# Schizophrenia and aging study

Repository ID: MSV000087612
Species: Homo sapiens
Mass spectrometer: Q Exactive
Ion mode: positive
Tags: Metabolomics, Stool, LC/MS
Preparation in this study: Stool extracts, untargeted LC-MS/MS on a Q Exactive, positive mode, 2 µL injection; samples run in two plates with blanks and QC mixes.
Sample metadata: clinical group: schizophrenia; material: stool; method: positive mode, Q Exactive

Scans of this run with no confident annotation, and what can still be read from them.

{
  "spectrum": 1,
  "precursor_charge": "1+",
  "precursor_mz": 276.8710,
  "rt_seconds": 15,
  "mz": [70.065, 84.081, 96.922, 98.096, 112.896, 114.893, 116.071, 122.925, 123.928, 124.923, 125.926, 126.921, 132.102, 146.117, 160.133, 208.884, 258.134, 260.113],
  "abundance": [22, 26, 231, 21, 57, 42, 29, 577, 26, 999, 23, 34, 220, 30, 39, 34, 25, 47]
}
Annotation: Reads as inorganic or metal-containing ion.

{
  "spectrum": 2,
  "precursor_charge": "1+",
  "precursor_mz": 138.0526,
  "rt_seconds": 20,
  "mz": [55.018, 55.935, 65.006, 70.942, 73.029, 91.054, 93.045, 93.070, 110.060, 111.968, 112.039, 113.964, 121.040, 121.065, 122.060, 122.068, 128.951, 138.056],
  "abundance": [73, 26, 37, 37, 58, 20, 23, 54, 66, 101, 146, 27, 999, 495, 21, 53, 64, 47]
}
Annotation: Ion formula C5H9NNaO2+; adduct and structure open. Another ion of the same compound would help confirm this. Some main peaks are unassigned, so the spectrum may be mixed.

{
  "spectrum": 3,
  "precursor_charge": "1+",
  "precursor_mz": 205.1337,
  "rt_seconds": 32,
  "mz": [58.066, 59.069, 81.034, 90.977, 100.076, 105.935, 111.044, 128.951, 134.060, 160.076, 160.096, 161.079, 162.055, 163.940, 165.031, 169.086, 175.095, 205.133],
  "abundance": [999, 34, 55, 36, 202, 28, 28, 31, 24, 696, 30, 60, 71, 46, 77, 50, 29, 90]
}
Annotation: [M+H]+ of C12H16N2O; a weak lead is Bufotenine, CN(C)CCc1c[nH]c2ccc(O)cc12 or something close to it. Likely class: Indoles and derivatives.
Annotated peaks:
  m/z 205.133 C12H17N2O+ precursor
  m/z 160.076 C10H10NO+
  m/z 100.076 C5H10NO+
  m/z 81.034 C5H5O+
  m/z 58.066 C3H8N+
Candidates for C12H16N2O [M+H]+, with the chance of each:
  Bufotenine, CN(C)CCc1c[nH]c2ccc(O)cc12, p=0.17
  2-[2-(dimethylamino)ethyl]-1H-indol-4-ol, CN(C)CCc1cc2c(O)cccc2[nH]1, p=0.04
  Psilocin, CN(C)CCc1c[nH]c2cccc(O)c12, p=0.04
  not listed, p=0.75

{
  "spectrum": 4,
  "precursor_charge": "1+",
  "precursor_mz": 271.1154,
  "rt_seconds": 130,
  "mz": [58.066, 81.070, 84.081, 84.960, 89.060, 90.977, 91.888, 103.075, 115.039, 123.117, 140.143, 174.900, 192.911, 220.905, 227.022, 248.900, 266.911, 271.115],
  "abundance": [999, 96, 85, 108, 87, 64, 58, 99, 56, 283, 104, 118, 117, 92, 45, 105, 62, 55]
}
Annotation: Fragments with one fitting formula: 115.039 C5H7O3+, 103.075 C5H11O2+, 89.060 C4H9O2+, 84.081 C5H10N+, 81.070 C6H9+, 58.066 C3H8N+. Formula: undetermined. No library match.

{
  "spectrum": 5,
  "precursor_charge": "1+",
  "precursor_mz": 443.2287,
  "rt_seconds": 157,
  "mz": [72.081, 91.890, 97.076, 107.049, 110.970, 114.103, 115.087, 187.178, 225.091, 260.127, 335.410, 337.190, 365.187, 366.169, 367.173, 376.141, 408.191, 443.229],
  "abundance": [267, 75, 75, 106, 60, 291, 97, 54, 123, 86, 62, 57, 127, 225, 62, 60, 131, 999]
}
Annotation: Ion formula probably C23H31N4O5+.
Annotated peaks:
  m/z 443.229 C23H31N4O5+ precursor
  m/z 408.191 C23H26N3O4+
  m/z 366.169 C22H24NO4+
  m/z 365.187 C22H25N2O3+
  m/z 337.190 C21H25N2O2+
  m/z 260.127 C15H18NO3+
  m/z 225.091 C15H13O2+
  m/z 115.087 C5H11N2O+
  m/z 114.103 C5H12N3+
  m/z 107.049 C7H7O+
  m/z 97.076 C5H9N2+
  m/z 72.081 C4H10N+

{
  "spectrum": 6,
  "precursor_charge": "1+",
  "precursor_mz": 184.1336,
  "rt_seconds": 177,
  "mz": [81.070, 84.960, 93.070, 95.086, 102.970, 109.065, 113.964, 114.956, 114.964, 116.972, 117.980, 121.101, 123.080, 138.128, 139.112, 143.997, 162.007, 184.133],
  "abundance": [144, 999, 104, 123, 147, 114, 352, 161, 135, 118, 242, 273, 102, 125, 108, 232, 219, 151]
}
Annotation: Ion formula probably C10H18NO2+. Another ion of the same compound would help confirm this. Some main peaks are unassigned, so the spectrum may be mixed.

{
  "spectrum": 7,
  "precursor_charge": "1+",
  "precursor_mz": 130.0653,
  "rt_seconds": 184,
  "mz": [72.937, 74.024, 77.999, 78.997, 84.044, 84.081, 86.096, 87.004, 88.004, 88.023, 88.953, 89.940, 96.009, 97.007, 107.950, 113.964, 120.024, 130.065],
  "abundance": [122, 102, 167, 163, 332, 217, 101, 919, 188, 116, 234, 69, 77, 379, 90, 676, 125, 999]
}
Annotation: Ion formula probably C9H8N+. Another ion of the same compound would help confirm this. Some main peaks are unassigned, so the spectrum may be mixed.

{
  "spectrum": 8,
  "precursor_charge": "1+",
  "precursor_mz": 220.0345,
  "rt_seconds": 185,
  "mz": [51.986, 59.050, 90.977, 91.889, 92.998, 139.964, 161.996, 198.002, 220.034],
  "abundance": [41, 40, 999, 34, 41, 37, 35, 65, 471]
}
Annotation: Reads as inorganic or metal-containing ion.

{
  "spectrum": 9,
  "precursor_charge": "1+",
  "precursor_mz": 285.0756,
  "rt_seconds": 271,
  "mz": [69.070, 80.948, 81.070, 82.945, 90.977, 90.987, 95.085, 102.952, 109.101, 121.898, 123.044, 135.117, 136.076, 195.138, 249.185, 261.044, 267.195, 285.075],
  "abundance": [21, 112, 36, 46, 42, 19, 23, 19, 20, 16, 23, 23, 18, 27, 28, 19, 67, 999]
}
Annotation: Fragments with one fitting formula: 136.076 C8H10NO+, 123.044 C7H7O2+, 81.070 C6H9+, 69.070 C5H9+. Formula: undetermined. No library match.

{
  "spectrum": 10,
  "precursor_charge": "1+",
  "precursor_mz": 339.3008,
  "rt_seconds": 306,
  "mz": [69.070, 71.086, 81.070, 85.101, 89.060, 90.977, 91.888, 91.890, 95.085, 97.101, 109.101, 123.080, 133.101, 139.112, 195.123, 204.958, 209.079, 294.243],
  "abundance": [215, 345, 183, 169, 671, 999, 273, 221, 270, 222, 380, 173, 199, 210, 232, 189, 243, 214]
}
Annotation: Neutral losses: C2H7N to 294.243. Fragments with one fitting formula: 139.112 C9H15O+, 133.101 C10H13+, 109.101 C8H13+, 97.101 C7H13+, 95.085 C7H11+, 89.060 C4H9O2+, 85.101 C6H13+, 81.070 C6H9+, 71.086 C5H11+, 69.070 C5H9+. Formula: undetermined. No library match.

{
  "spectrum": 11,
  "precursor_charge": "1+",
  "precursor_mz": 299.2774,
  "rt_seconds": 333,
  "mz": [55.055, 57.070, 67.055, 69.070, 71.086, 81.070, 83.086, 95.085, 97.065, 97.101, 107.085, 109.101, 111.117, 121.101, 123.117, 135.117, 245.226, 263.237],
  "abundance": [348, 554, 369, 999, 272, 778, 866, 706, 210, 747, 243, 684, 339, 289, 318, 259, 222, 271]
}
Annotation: Ion formula probably C18H36NO2+. The selected precursor is its M+1 isotope peak.

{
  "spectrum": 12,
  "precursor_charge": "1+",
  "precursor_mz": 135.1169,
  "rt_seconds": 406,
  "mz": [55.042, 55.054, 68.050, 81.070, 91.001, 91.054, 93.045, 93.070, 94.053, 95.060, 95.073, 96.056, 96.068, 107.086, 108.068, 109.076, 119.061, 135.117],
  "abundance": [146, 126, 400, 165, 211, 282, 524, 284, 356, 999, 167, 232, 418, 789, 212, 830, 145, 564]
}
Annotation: Ion formula probably C10H15+. This spectrum alone may not be enough to confirm it. Some main peaks are unassigned, so the spectrum may be mixed.

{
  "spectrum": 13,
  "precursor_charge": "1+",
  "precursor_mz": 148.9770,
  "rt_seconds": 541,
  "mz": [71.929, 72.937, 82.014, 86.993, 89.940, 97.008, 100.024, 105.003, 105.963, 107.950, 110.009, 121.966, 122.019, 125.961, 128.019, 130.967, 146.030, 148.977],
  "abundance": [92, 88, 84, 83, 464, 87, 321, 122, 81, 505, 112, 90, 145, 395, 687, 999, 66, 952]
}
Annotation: Reads as inorganic or metal-containing ion.
